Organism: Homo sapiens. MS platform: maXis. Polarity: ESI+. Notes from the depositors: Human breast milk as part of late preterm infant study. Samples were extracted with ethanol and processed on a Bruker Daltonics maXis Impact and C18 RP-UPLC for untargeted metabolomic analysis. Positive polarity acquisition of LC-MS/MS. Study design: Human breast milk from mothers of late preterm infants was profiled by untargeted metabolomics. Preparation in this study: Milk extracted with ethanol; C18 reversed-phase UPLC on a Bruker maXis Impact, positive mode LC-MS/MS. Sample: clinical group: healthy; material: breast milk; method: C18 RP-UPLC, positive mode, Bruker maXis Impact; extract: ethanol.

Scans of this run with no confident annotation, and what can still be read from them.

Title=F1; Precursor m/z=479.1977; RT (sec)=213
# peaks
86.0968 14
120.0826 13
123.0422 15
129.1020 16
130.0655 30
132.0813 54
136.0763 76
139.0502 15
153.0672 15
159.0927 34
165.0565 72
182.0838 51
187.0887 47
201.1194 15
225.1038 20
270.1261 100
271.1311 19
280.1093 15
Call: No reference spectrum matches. No confident formula. Small ions: 132.0813 C9H10N+, 130.0655 C9H8N+, 86.0968 C5H12N+.

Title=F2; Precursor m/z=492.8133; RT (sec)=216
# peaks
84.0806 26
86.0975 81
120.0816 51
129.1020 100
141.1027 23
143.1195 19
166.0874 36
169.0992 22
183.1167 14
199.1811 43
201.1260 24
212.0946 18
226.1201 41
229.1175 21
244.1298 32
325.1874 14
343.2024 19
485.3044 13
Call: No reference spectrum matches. No confident formula. Small ions: 86.0975 C5H12N+, 84.0806 C5H10N+.

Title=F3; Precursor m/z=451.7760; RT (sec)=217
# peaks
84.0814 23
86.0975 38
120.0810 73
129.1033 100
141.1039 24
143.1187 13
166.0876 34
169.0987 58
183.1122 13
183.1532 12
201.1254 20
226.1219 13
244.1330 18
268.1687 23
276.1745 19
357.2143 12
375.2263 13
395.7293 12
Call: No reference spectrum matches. No confident formula. Small ions: 143.1187 C7H15N2O+, 120.0810 C8H10N+, 86.0975 C5H12N+, 84.0814 C5H10N+.

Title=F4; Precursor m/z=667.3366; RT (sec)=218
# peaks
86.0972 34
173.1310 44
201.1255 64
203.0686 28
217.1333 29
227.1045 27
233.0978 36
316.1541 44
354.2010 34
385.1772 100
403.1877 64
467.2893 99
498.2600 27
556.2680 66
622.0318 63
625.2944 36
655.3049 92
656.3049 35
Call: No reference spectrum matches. No confident formula. Small ions: 86.0972 C5H12N+.

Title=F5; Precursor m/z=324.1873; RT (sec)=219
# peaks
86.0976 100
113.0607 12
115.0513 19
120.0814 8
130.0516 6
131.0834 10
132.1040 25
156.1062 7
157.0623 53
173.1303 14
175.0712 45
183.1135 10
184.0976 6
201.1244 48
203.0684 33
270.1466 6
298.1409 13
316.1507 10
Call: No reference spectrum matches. No confident formula. Small ions: 120.0814 C8H10N+, 113.0607 C6H9O2+, 86.0976 C5H12N+.

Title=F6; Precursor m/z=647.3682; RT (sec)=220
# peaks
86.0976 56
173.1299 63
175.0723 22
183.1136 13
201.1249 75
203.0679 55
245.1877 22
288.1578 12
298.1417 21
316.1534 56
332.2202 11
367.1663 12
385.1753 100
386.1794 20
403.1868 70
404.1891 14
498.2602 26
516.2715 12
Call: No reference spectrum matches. Ranked ion formulas (unconfirmed): C38H51N2O7+ (93% of fragment height). Small ions: 86.0976 C5H12N+.

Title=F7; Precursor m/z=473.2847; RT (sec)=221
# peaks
70.0668 22
86.0981 10
104.0536 23 C4H10NS+
120.0823 7 C5H14NS+
129.1019 7
153.1028 51 C8H13N2O+
183.1507 32
201.1070 100
202.1120 10
211.1457 29 C16H19+
212.1481 6
229.1028 56 C15H17S+
263.1439 50
342.1881 12 C21H28NOS+
360.1981 75 C21H30NO2S+
361.2011 15
362.1990 6 C17H32NO5S+
473.2803 14 C22H41N4O5S+ (precursor)
Call: Ion C22H41N4O5S+, likely [M+H]+ of C22H40N4O5S; structure open.
Possible structures for C22H40N4O5S [M+H]+ (probability): 0.04 CCC(C)C(N)C(=O)N1CCCC1C(=O)NC(CCSC)C(=O)NC(CC(C)C)C(=O)O (in silico) | 0.04 CCC(C)C(N)C(=O)N1CCCC1C(=O)NC(CCSC)C(=O)NC(C(=O)O)C(C)CC (in silico) | 0.03 CCC(C)C(NC(=O)C(CCSC)NC(=O)C1CCCN1C(=O)C(N)CC(C)C)C(=O)O (in silico) | 0.89 not listed

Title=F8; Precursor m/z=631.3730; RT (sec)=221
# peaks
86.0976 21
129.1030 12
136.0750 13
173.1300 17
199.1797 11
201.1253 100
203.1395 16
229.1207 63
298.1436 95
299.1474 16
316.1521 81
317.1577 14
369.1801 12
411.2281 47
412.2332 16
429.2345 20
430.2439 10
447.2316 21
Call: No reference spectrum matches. No confident formula. Small ions: 86.0976 C5H12N+.

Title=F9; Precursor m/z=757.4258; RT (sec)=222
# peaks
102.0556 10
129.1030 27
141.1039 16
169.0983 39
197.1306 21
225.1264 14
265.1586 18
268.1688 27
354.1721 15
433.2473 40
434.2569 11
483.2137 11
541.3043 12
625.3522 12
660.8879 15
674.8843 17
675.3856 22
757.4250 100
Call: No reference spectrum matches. No confident formula. Small ions: 102.0556 C4H8NO2+.

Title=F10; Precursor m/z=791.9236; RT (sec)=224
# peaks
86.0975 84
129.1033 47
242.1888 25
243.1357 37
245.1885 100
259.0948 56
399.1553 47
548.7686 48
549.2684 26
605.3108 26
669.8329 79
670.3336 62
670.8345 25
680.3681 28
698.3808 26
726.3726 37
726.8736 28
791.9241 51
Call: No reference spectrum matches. No confident formula. Small ions: 86.0975 C5H12N+.

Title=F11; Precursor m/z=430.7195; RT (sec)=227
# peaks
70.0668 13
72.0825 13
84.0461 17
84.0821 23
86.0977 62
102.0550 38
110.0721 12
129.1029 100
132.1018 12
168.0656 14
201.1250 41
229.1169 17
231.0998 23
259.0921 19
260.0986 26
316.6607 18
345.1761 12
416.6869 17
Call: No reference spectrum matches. No confident formula. Small ions: 102.0550 C4H8NO2+, 86.0977 C5H12N+, 84.0821 C5H10N+.

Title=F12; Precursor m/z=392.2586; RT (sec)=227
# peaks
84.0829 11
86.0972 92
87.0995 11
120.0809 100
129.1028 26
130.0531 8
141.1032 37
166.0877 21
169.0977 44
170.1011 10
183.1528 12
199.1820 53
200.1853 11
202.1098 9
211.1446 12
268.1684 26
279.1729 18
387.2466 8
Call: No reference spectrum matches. No confident formula. Small ions: 141.1032 C7H13N2O+, 120.0809 C8H10N+, 86.0972 C5H12N+.

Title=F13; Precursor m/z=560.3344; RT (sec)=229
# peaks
84.0823 6
86.0972 19 C5H12N+
120.0810 7 C8H10N+
129.1033 15
132.1010 6 C6H14NO2+
173.1301 41
199.1844 16
201.1250 100
202.1289 16
227.1761 11 C12H23N2O2+
229.1197 35
230.1207 6
245.1875 14
298.1404 31
299.1405 6
316.1529 20
332.2217 5 C20H30NO3+
411.2256 8
Call: Tentative composition C25H46N5O9+. A better scan would help confirm this.

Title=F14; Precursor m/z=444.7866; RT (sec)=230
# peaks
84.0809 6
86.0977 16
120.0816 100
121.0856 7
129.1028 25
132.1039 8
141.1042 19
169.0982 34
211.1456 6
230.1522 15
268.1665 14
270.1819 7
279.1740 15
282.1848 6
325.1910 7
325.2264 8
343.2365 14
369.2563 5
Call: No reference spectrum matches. No confident formula. Small ions: 86.0977 C5H12N+, 84.0809 C5H10N+.

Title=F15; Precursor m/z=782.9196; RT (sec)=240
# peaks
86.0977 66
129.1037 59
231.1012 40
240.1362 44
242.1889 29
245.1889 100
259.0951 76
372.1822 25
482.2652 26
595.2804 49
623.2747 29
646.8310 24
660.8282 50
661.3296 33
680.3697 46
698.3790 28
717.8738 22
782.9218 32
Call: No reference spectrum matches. No confident formula. Small ions: 86.0977 C5H12N+.

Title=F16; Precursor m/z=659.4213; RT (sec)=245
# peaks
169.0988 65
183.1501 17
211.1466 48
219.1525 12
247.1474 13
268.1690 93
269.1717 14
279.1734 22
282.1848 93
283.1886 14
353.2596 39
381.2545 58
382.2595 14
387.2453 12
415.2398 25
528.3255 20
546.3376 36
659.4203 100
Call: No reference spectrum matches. No confident formula.

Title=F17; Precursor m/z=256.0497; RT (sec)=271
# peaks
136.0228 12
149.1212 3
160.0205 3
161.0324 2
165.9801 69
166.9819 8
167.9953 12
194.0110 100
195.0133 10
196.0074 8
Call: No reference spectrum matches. No confident formula.

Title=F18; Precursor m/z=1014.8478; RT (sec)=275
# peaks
136.0772 33
143.1202 63
169.1358 75
183.1486 35
197.1313 91 C15H17+
205.1207 77 C13H17O2+
230.1171 34 C14H16NO2+
280.1685 75 C19H22NO+
298.1789 34 C19H24NO2+
325.1926 97 C25H25+
396.2311 100 C28H30NO+
426.2428 42 C29H32NO2+
509.3116 51
572.3367 58
572.8387 62
622.3958 34
729.4173 38
862.4927 38
Call: Tentative composition C66H112NO6+.

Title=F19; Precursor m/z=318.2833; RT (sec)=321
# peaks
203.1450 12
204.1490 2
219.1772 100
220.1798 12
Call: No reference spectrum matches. Ranked ion formulas (unconfirmed): C18H40NOS+ (69% of fragment height).

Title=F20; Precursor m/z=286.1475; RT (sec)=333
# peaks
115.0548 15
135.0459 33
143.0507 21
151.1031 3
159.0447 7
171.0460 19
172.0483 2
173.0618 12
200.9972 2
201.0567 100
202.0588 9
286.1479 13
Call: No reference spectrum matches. Ranked ion formulas (unconfirmed): C14H24NO3S+ (64% of fragment height). The first would be C14H23NO3S as [M+H]+. Assuming C14H24NO3S+: fragments: 201.0567 C9H13O3S+, 173.0618 C8H13O2S+, 171.0460 C8H11O2S+, 143.0507 C7H11OS+, 135.0459 C5H11O2S+, 115.0548 C9H7+.

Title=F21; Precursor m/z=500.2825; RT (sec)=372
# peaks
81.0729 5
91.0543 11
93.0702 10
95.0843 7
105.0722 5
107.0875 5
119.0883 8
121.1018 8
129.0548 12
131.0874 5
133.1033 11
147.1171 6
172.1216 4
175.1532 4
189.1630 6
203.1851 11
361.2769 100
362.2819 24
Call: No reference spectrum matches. No confident formula. Small ions: 147.1171 C11H15+, 121.1018 C9H13+, 93.0702 C7H9+, 91.0543 C7H7+.

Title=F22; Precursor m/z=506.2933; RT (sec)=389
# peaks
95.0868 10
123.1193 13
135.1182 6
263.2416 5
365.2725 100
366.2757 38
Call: Tentative composition C24H45NO8P+.

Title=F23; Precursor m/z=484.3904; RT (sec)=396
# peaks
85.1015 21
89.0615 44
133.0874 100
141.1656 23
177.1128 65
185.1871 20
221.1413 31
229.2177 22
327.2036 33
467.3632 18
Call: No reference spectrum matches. No confident formula. Neutral losses: NH3 to 467.3632. Small ions: 85.1015 C6H13+.

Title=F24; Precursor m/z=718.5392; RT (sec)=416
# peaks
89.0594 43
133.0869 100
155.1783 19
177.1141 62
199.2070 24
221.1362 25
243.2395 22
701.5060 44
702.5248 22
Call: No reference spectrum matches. No confident formula. Small ions: 155.1783 C11H23+, 89.0594 C4H9O2+.

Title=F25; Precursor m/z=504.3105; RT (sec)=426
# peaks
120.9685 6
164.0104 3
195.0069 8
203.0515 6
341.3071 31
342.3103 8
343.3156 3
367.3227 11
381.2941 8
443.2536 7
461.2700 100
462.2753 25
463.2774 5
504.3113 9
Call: Tentatively the lipid LPE 18:0 (C23H48NO7P, [M+Na]+). Much of the strong signal is not assigned to this ion.
